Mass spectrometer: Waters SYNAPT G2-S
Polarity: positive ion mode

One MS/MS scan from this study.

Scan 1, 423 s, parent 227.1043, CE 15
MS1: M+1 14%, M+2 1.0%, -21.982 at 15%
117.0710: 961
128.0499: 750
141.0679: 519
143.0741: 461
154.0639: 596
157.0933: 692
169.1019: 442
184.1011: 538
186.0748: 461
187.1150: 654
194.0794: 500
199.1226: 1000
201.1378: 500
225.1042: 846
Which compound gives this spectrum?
Composition C13H16NaO2+; not identified further. This ion alone may not settle the call. Some main peaks are unassigned, so the spectrum may be mixed.
